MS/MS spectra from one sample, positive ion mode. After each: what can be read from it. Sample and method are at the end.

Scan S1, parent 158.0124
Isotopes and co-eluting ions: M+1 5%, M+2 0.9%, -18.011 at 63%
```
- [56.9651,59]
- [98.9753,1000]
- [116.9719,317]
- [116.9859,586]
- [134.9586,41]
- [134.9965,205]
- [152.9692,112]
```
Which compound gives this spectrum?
Reads as inorganic or metal-containing ion. RT 1895 s.

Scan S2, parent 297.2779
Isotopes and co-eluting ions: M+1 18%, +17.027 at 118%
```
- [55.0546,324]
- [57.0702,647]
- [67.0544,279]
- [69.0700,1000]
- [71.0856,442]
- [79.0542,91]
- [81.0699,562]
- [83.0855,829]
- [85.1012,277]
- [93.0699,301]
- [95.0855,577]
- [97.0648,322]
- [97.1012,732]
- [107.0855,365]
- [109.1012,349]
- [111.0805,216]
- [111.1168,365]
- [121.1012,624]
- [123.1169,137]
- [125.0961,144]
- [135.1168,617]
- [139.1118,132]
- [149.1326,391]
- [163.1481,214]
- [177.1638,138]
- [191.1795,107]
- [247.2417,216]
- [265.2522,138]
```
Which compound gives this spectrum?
Tentatively the lipid FA 18:1 methyl ester (C19H36O2, [M+H]+). RT 1896 s.
Annotated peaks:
  55.0546 = C4H7+
  57.0702 = C4H9+
  67.0544 = C5H7+
  69.0700 = C5H9+
  71.0856 = C5H11+
  79.0542 = C6H7+
  81.0699 = C6H9+
  83.0855 = C6H11+
  85.1012 = C6H13+
  93.0699 = C7H9+
  95.0855 = C7H11+
  97.0648 = C6H9O+
  97.1012 = C7H13+
  107.0855 = C8H11+
  109.1012 = C8H13+
  111.0805 = C7H11O+
  111.1168 = C8H15+
  121.1012 = C9H13+
  123.1169 = C9H15+
  125.0961 = C8H13O+
  135.1168 = C10H15+
  139.1118 = C9H15O+
  149.1326 = C11H17+
  163.1481 = C12H19+
  247.2417 = C18H31+ (loss of CH6O2)
  265.2522 = C18H33O+ (loss of CH4O)

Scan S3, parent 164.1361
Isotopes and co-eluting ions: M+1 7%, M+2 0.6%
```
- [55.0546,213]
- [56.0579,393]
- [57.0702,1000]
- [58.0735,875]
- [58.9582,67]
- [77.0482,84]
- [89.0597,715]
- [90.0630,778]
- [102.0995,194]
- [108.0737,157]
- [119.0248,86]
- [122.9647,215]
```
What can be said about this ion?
Mass differences fit C4H8 to 108.0737. RT 1902 s.

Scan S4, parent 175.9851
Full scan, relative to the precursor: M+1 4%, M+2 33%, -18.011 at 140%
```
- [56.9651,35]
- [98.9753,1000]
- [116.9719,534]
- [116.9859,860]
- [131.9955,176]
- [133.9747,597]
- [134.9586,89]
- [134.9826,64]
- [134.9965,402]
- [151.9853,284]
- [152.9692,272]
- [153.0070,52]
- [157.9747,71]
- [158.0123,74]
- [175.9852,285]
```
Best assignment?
Reads as inorganic or metal-containing ion. RT 1905 s.

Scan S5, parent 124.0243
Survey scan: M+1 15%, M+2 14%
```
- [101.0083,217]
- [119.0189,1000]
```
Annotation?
Likely magnesium adduct ion: MgC4H6NO2+. RT 1890 s.

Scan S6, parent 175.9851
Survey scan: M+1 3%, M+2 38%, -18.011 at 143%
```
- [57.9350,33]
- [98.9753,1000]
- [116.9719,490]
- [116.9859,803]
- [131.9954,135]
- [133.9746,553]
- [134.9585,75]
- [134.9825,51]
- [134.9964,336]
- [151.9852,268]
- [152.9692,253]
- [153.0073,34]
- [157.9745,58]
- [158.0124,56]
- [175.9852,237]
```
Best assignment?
Reads as inorganic or metal-containing ion. RT 1896 s.

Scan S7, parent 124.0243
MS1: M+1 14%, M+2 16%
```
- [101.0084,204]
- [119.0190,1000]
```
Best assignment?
Likely magnesium adduct ion: MgC4H6NO2+. RT 1898 s.

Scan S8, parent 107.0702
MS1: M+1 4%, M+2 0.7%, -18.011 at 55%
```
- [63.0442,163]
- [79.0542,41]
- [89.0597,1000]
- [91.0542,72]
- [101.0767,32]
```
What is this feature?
[M+H]+ of C4H10O3, probably Diethylene glycol, OCCOCCO. Class: Organooxygen compounds. RT 1902 s.
Candidates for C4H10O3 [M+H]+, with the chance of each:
  Diethylene glycol, OCCOCCO: 0.71
  something else: 0.29
Annotated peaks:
  63.0442 = C2H7O2+ (loss of C2H4O)
  89.0597 = C4H9O2+ (loss of H2O)

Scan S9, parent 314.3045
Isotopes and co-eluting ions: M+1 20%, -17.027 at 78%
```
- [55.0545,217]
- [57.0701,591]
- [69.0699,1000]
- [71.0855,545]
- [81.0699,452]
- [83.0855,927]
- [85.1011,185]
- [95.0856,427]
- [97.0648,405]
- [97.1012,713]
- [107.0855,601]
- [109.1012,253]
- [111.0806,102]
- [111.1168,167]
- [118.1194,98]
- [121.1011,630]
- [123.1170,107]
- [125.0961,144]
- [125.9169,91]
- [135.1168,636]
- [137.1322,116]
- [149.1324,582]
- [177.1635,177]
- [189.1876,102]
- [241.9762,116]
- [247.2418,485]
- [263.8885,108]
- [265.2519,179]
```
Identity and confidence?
C19H40NO2+; most likely C19H36O2 as [M+NH4]+. No structure assigned. Class: Fatty Acyls. RT 1902 s.
Annotated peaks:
  55.0545 = C4H7+
  57.0701 = C4H9+
  69.0699 = C5H9+
  71.0855 = C5H11+
  81.0699 = C6H9+
  83.0855 = C6H11+
  85.1011 = C6H13+
  95.0856 = C7H11+
  97.0648 = C6H9O+
  97.1012 = C7H13+
  107.0855 = C8H11+
  109.1012 = C8H13+
  111.0806 = C7H11O+
  111.1168 = C8H15+
  121.1011 = C9H13+
  123.1170 = C9H15+
  125.0961 = C8H13O+
  135.1168 = C10H15+
  137.1322 = C10H17+
  149.1324 = C11H17+
  247.2418 = C18H31+ (loss of CH9NO2)
  265.2519 = C18H33O+ (loss of CH7NO)

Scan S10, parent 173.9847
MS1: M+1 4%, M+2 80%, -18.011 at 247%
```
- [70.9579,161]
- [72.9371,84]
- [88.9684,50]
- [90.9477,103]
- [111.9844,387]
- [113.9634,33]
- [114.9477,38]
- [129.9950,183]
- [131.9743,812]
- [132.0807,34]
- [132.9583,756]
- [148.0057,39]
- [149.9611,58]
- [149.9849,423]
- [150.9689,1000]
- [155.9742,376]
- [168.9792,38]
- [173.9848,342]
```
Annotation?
Reads as inorganic or metal-containing ion. RT 1900 s.

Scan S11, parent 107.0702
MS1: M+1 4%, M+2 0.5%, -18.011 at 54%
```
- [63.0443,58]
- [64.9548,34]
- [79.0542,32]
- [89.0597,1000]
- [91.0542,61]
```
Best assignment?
[M+H]+ of C4H10O3, probably Diethylene glycol, OCCOCCO. RT 1909 s.
Candidates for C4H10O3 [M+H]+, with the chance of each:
  Diethylene glycol, OCCOCCO: 0.71
  something else: 0.29
Annotated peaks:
  63.0443 = C2H7O2+ (loss of C2H4O)
  89.0597 = C4H9O2+ (loss of H2O)

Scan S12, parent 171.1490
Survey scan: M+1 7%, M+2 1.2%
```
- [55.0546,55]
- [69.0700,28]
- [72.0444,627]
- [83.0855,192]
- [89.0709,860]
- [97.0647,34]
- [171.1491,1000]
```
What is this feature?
C9H19N2O+; most likely C9H18N2O as [M+H]+. No structure assigned. RT 1905 s.
Candidates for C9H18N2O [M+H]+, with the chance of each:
  3-Cyclohexyl-1,1-dimethylurea, CN(C)C(=O)NC1CCCCC1: 0.28
  something else: 0.72
Annotated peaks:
  55.0546 = C4H7+
  72.0444 = C3H6NO+ (loss of C6H13N)
  83.0855 = C6H11+ (loss of C3H8N2O)
  89.0709 = C3H9N2O+ (loss of C6H10)
  171.1491 = C9H19N2O+ (precursor)

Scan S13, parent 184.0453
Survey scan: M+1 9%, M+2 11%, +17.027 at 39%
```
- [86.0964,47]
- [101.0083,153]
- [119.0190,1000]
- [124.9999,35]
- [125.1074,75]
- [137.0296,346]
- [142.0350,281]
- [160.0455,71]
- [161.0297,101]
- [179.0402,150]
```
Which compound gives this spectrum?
Likely magnesium adduct ion: MgC6H10NO4+. RT 1894 s.

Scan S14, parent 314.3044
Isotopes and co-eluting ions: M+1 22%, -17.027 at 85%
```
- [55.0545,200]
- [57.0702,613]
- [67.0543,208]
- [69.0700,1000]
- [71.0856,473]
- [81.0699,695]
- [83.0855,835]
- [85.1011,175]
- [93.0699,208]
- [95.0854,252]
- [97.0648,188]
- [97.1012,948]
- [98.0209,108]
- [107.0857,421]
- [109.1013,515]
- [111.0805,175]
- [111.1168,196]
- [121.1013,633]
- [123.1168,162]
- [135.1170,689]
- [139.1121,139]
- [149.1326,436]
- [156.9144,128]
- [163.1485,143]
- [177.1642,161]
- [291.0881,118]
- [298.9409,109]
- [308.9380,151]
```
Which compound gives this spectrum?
C19H40NO2+; most likely C19H36O2 as [M+NH4]+. No structure assigned. RT 1895 s.
Annotated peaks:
  55.0545 = C4H7+
  57.0702 = C4H9+
  67.0543 = C5H7+
  69.0700 = C5H9+
  71.0856 = C5H11+
  81.0699 = C6H9+
  83.0855 = C6H11+
  85.1011 = C6H13+
  93.0699 = C7H9+
  95.0854 = C7H11+
  97.0648 = C6H9O+
  97.1012 = C7H13+
  107.0857 = C8H11+
  109.1013 = C8H13+
  111.0805 = C7H11O+
  111.1168 = C8H15+
  121.1013 = C9H13+
  123.1168 = C9H15+
  135.1170 = C10H15+
  139.1121 = C9H15O+
  149.1326 = C11H17+
  163.1485 = C12H19+

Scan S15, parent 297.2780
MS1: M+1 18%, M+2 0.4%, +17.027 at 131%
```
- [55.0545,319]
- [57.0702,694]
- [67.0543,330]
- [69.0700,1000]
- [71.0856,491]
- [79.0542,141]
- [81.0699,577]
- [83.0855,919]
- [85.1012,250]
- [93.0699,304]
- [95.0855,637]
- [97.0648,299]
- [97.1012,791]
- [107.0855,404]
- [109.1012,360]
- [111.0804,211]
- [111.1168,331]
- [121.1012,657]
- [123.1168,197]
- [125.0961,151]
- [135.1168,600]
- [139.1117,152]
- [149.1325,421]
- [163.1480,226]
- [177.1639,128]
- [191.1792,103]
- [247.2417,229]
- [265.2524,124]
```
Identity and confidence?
Tentatively the lipid FA 18:1 methyl ester (C19H36O2, [M+H]+). RT 1889 s.
Annotated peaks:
  55.0545 = C4H7+
  57.0702 = C4H9+
  67.0543 = C5H7+
  69.0700 = C5H9+
  71.0856 = C5H11+
  79.0542 = C6H7+
  81.0699 = C6H9+
  83.0855 = C6H11+
  85.1012 = C6H13+
  93.0699 = C7H9+
  95.0855 = C7H11+
  97.0648 = C6H9O+
  97.1012 = C7H13+
  107.0855 = C8H11+
  109.1012 = C8H13+
  111.0804 = C7H11O+
  111.1168 = C8H15+
  121.1012 = C9H13+
  123.1168 = C9H15+
  125.0961 = C8H13O+
  135.1168 = C10H15+
  139.1117 = C9H15O+
  149.1325 = C11H17+
  163.1480 = C12H19+
  247.2417 = C18H31+ (loss of CH6O2)
  265.2524 = C18H33O+ (loss of CH4O)

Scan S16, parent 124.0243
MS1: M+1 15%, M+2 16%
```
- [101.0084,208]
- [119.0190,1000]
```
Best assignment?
Likely magnesium adduct ion: MgC4H6NO2+. RT 1905 s.

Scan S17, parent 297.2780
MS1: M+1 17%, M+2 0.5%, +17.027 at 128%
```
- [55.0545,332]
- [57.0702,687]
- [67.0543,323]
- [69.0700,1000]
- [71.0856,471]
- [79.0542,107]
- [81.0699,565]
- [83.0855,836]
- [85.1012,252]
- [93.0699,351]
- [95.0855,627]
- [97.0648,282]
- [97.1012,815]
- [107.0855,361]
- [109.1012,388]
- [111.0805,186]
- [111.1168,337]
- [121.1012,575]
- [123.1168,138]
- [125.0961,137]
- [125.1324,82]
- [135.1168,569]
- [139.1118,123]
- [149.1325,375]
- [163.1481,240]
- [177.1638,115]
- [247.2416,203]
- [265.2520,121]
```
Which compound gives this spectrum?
Tentatively the lipid FA 18:1 methyl ester (C19H36O2, [M+H]+). RT 1903 s.
Annotated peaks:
  55.0545 = C4H7+
  57.0702 = C4H9+
  67.0543 = C5H7+
  69.0700 = C5H9+
  71.0856 = C5H11+
  79.0542 = C6H7+
  81.0699 = C6H9+
  83.0855 = C6H11+
  85.1012 = C6H13+
  93.0699 = C7H9+
  95.0855 = C7H11+
  97.0648 = C6H9O+
  97.1012 = C7H13+
  107.0855 = C8H11+
  109.1012 = C8H13+
  111.0805 = C7H11O+
  111.1168 = C8H15+
  121.1012 = C9H13+
  123.1168 = C9H15+
  125.0961 = C8H13O+
  125.1324 = C9H17+
  135.1168 = C10H15+
  139.1118 = C9H15O+
  149.1325 = C11H17+
  163.1481 = C12H19+
  247.2416 = C18H31+ (loss of CH6O2)
  265.2520 = C18H33O+ (loss of CH4O)

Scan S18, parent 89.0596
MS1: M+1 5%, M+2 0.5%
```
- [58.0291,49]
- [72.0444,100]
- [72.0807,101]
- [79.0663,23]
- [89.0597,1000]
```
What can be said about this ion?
Ion formula probably C4H9O2+. This ion alone may not settle the call. RT 1897 s.

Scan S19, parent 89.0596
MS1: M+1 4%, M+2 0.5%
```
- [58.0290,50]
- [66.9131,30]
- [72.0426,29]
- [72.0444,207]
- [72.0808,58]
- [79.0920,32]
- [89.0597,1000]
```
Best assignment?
Ion formula probably C4H9O2+. This ion alone may not settle the call. RT 1890 s.

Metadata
Organism or sample type: Mus musculus
Mass spectrometer: Thermo Exactive Plus Orbitrap
Genotype: wild type
Time: 9 h
Treatment: LPS
Material: bone marrow-derived macrophages
Method: HILIC, positive mode
Sample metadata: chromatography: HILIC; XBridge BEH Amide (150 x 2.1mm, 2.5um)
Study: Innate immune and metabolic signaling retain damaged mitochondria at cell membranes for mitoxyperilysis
